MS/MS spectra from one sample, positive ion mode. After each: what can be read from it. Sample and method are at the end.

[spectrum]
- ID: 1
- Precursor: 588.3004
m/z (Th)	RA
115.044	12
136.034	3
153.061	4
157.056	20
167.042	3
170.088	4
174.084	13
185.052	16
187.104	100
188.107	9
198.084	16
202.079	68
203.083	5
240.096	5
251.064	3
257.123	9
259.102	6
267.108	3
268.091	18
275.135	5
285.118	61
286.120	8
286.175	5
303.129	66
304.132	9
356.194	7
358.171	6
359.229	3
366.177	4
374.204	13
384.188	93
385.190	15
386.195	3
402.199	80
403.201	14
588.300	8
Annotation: C24H42N7O10+; most likely C24H41N7O10 as [M+H]+. No structure assigned. Class: Carboxylic acids and derivatives. Estimated probability 0.94. tR 0.7 min.
Annotated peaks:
  240.096 C10H14N3O4+
  268.091 C11H14N3O5+
  275.135 C10H19N4O5+
  356.194 C15H26N5O5+
  588.300 C24H42N7O10+ (precursor)

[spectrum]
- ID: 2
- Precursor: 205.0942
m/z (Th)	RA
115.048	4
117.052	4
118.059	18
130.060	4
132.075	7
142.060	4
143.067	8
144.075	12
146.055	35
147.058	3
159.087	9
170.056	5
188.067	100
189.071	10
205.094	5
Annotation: Losses from the precursor: NH3 to 188.067. tR 0.7 min.

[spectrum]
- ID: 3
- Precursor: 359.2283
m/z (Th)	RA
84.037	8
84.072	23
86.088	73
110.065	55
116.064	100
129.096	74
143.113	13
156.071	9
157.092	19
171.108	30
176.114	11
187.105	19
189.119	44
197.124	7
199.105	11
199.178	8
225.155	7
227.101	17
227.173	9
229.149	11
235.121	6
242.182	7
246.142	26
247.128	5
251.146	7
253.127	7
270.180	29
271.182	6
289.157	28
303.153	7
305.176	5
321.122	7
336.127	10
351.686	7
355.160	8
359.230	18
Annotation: Tentative composition C16H31N4O5+. A better scan would help confirm this. Much of the strong signal is not assigned to this ion. tR 1.5 min.

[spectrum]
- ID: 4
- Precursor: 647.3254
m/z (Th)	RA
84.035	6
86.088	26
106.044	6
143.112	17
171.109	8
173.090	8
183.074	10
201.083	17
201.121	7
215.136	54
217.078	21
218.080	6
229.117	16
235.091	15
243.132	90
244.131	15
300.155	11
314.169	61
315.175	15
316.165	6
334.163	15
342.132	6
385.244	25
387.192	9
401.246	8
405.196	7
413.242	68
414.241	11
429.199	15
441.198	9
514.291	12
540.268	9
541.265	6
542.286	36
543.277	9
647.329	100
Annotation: Unknown. tR 1.6 min.

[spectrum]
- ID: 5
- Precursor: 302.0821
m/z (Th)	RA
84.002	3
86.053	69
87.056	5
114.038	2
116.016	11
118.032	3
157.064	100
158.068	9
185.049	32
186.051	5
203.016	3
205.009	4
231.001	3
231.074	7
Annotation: Tentative composition C14H17NNaO3S+. Another ion of the same compound would help confirm this. Estimated probability 0.70. tR 1.7 min.
Annotated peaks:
  116.016 C4H6NOS+

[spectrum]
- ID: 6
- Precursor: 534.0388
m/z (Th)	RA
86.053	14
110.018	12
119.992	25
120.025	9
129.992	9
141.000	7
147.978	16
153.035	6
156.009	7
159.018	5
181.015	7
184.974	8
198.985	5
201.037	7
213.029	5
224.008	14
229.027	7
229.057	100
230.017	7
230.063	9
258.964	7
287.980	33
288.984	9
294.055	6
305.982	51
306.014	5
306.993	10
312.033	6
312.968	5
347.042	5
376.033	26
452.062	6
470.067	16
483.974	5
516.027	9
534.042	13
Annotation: Tentative composition C22H18Cl2N5O5S+. Estimated probability 0.51. tR 1.8 min.
Annotated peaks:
  110.018 C6H6S+•
  119.992 C2H2NO5+
  258.964 C4H5Cl2N4O5+
  470.067 C21H17ClN5O4S+ (loss of CHClO)
  516.027 C22H16Cl2N5O4S+ (loss of H2O)
  534.042 C22H18Cl2N5O5S+ (precursor)

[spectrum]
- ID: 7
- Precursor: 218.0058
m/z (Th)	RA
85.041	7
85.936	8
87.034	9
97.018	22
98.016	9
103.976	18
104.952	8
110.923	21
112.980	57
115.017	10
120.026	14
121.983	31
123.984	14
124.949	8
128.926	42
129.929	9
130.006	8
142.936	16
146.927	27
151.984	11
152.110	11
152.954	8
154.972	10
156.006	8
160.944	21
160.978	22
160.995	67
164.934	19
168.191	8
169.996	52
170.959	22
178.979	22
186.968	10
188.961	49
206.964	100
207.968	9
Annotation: Reads as inorganic or metal-containing ion. A better scan would help confirm this. Estimated probability 0.78. tR 1.8 min.

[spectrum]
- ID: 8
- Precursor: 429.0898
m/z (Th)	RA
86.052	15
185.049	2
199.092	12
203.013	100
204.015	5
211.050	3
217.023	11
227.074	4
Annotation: Tentative composition C20H17N2O9+. May be an in-source fragment. Estimated probability 0.85. tR 1.9 min.

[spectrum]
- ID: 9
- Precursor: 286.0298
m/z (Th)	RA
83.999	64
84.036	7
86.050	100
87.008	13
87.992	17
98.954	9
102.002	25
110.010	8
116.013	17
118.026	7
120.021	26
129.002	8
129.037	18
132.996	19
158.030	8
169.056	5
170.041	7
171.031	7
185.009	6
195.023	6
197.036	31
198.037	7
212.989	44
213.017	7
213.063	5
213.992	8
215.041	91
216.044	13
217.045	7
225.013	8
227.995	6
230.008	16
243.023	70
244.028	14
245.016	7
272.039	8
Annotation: Losses from the precursor: HNCO to 243.023. By mass alone: 87.008 C3H3O3+. tR 2.2 min.

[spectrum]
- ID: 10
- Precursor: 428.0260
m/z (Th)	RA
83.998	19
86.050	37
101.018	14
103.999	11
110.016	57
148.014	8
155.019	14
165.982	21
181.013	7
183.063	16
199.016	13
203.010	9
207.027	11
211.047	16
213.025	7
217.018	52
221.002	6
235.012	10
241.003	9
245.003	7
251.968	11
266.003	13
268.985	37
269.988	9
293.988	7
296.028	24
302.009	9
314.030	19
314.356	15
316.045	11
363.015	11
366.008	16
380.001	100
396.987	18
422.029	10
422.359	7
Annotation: Unknown. tR 2.3 min.

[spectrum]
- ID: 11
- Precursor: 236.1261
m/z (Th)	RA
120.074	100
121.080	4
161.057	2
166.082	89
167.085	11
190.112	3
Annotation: The ion is C13H18NO3+. A better scan would help confirm this. Much of the strong signal is not assigned to this ion. tR 2.8 min.

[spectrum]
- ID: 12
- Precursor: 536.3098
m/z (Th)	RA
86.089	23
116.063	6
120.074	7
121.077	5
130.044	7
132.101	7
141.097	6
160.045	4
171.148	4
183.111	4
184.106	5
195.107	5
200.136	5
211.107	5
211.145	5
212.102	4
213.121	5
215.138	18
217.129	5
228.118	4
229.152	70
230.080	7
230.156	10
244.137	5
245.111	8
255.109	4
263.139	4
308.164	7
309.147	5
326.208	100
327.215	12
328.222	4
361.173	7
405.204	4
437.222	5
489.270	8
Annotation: C26H42N5O7+; most likely C26H41N5O7 as [M+H]+. No structure assigned. A better scan would help confirm this. Estimated probability 0.80. tR 2.9 min.
Annotated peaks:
  121.077 C7H9N2+
  132.101 C6H14NO2+
  171.148 C9H19N2O+
  184.106 C8H14N3O2+
  211.107 C10H15N2O3+
  211.145 C11H19N2O2+
  212.102 C9H14N3O3+
  215.138 C10H19N2O3+
  217.129 C8H17N4O3+
  228.118 C6H18N3O6+
  230.080 C13H12NO3+
  255.109 C10H15N4O4+
  263.139 C14H19N2O3+
  326.208 C16H28N3O4+
  328.222 C16H30N3O4+
  489.270 C25H37N4O6+ (loss of CH5NO)

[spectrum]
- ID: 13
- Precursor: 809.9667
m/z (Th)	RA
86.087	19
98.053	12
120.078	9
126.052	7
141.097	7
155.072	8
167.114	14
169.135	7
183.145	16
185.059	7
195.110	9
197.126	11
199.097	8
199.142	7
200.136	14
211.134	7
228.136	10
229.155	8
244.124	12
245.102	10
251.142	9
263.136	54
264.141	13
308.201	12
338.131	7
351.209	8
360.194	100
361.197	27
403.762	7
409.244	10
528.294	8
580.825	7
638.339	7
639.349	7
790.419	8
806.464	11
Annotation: Unassigned. tR 2.9 min.

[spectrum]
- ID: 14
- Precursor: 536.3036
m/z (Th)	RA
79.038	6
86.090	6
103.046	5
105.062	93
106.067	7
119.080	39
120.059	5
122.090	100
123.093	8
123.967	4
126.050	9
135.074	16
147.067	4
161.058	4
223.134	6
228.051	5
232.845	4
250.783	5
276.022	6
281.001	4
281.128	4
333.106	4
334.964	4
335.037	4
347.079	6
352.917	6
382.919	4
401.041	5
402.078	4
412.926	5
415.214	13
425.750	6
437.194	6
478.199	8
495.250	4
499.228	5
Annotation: By mass alone: 119.080 C4H11N2O2+, 79.038 C2H7O3+. tR 4.0 min.

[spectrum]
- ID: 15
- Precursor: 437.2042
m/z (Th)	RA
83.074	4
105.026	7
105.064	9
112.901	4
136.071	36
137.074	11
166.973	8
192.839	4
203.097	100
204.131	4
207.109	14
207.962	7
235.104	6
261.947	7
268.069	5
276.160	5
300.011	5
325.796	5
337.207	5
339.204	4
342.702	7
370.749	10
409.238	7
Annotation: Tentative composition C20H29N4O7+. Much of the strong signal is not assigned to this ion. tR 6.0 min.

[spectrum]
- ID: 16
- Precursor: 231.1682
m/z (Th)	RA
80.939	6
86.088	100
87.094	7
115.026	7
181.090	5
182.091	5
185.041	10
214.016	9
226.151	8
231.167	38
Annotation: Tentative composition C11H23N2O3+. A better scan would help confirm this. Much of the strong signal is not assigned to this ion. tR 6.0 min.

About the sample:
Source given for the study: Homo sapiens
Acquired on: maXis
Setting: aerobic
Medium: tryptic soy broth
Material: culture supernatant
Strain: Enterococcus faecium TX1330
Method: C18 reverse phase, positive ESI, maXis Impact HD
Extract: SPE, 100% methanol elution
Study: HMP cultures full set
Keywords: bacteria, cultures, gut
